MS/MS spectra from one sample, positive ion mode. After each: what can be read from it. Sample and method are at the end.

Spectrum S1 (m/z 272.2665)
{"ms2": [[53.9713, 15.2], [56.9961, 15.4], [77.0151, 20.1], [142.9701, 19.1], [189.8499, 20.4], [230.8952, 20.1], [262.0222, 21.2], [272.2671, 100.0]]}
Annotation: Ion formula probably C17H35O2+. The selected precursor is its M+1 isotope peak. Retention time: 30.3 min.

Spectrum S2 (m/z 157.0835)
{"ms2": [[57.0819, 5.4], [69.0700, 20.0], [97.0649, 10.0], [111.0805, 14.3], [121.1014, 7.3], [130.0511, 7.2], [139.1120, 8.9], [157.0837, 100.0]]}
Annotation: Ion formula probably C6H14NaO3+. The call may need more than this one scan. Retention time: 31.3 min.

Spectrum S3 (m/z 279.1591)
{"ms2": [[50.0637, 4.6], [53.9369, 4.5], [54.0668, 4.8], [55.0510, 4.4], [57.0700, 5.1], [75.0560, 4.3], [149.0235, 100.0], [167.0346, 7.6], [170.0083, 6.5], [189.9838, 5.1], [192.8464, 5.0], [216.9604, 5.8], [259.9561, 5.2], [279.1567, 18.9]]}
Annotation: Likely formula C16H22O4 ([M+H]+, ion C16H23O4+). Estimated probability 0.87. Retention time: 30.6 min.
Assigned peaks: 57.0700: C4H9+ | 149.0235: C8H5O3+ | 167.0346: C8H7O4+ | 279.1567: C16H23O4+ (precursor)
Structure candidates for C16H22O4 [M+H]+, most likely first: 0.17 Dibutyl phthalate, CCCCOC(=O)c1ccccc1C(=O)OCCCC | 0.13 Diisobutyl phthalate, CC(C)COC(=O)c1ccccc1C(=O)OCC(C)C | 0.10 Octyl hydrogen phthalate, CCCCCCCCOC(=O)c1ccccc1C(=O)O | 0.60 not listed

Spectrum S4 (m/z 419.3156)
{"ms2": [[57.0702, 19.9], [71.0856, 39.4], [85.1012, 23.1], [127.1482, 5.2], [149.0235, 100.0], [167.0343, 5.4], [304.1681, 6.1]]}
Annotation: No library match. Ranked ion formulas (unconfirmed): C26H43O4+ (59% of fragment height). Top candidate: [M+H]+ of C26H42O4. Under C26H43O4+: fragments: 167.0343 C8H7O4+, 149.0235 C8H5O3+, 127.1482 C9H19+, 85.1012 C6H13+, 71.0856 C5H11+, 57.0702 C4H9+. Retention time: 30.3 min.

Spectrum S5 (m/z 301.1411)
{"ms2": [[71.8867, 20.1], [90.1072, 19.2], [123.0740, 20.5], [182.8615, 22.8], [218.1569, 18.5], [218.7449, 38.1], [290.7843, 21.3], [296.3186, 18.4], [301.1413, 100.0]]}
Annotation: The ion is C16H22NaO4+. Another ion of the same compound would help confirm this. Retention time: 30.9 min.

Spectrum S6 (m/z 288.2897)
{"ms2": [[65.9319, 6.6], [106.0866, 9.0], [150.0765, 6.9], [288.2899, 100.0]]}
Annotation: The ion is C17H38NO2+. Retention time: 30.6 min.

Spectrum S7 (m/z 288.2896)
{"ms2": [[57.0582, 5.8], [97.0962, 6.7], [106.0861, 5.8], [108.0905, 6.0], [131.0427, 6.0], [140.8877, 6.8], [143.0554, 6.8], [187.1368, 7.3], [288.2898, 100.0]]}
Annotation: Ion formula probably C17H38NO2+. Retention time: 31.3 min.

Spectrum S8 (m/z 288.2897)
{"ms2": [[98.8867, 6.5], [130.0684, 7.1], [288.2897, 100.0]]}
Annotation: Ion formula probably C17H38NO2+. This scan alone may not settle the call. Retention time: 29.5 min.

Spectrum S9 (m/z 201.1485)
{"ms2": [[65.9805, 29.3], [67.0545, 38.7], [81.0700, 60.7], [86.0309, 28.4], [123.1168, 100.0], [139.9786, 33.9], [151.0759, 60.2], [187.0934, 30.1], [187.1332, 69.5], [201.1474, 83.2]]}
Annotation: Likely formula C11H20O3 ([M+H]+, ion C11H21O3+). Estimated probability 0.80. Retention time: 29.6 min.
Assigned peaks: 67.0545: C5H7+ | 81.0700: C6H9+ | 123.1168: C9H15+ loss of C2H6O3 | 187.1332: C10H19O3+ loss of CH2 | 201.1474: C11H21O3+ (precursor)

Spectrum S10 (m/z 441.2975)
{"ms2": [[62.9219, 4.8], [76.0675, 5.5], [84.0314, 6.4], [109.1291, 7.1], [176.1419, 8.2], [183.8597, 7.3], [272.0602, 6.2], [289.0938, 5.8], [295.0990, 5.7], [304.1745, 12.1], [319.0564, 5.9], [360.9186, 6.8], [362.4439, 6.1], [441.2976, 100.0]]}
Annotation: The ion is C26H42NaO4+. Another ion of the same compound would help confirm this. Retention time: 30.1 min.

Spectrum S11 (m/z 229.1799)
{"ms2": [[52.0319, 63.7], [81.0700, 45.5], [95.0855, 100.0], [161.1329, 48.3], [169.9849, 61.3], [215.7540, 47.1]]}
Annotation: Likely formula C13H24O3 ([M+H]+, ion C13H25O3+). Estimated probability 0.88. Retention time: 30.1 min.
Assigned peaks: 81.0700: C6H9+ | 95.0855: C7H11+ | 161.1329: C12H17+ loss of CH8O3

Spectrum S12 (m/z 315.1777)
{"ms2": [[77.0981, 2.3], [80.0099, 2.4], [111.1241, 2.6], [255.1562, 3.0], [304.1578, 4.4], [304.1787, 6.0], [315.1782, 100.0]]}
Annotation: Ion formula probably C14H28NaO6+. Retention time: 31.8 min.

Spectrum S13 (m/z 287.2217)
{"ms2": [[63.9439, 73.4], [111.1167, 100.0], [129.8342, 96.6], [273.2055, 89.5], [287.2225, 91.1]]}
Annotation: Likely formula C16H30O4 ([M+H]+, ion C16H31O4+). Estimated probability 0.75. Retention time: 32.1 min.
Assigned peaks: 111.1167: C8H15+ | 273.2055: C15H29O4+ loss of CH2 | 287.2225: C16H31O4+ (precursor)
Structure candidates for C16H30O4 [M+H]+, most likely first: 0.26 2,2,4-Trimethyl-1,3-pentadienol diisobutyrate, CC(C)C(=O)OCC(C)(C)C(OC(=O)C(C)C)C(C)C | 0.04 2,4,4-trimethylpentane-1,3-diyl bis(2-methylpropanoate), CC(C)C(=O)OCC(C)C(OC(=O)C(C)C)C(C)(C)C | 0.70 not listed

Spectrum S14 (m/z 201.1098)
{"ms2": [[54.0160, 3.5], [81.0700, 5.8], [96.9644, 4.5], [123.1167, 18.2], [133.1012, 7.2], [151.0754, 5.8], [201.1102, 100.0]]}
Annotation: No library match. No confident formula. Retention time: 30.2 min.

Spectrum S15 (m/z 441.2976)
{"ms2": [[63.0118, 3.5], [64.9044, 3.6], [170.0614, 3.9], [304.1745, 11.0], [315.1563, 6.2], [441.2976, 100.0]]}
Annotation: The ion is C26H42NaO4+. Another ion of the same compound would help confirm this. Retention time: 30.8 min.

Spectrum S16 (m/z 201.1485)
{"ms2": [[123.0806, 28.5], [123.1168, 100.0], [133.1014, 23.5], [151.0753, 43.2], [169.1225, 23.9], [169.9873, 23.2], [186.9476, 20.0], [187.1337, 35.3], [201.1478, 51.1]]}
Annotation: Likely formula C11H20O3 ([M+H]+, ion C11H21O3+). Estimated probability 0.84. Retention time: 31.6 min.
Assigned peaks: 123.0806: C8H11O+ loss of C3H10O2 | 123.1168: C9H15+ loss of C2H6O3 | 133.1014: C10H13+ loss of CH8O3 | 169.1225: C10H17O2+ loss of CH4O | 187.1337: C10H19O3+ loss of CH2 | 201.1478: C11H21O3+ (precursor)

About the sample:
Listed for the study as a whole: Synechococcus, environmental samples
Mass spectrometer: Q Exactive HF
Preparation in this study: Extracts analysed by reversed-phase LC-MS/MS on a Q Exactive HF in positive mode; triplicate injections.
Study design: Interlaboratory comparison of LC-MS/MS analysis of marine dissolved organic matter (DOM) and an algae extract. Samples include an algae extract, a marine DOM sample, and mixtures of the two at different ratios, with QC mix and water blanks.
This injection: material: marine dissolved organic matter; method: positive mode LC-MS/MS, Q Exactive HF
Study: DOM Interlab-LCMS 2021 - Lab24
Tags: InterLab Study, DOM
MassIVE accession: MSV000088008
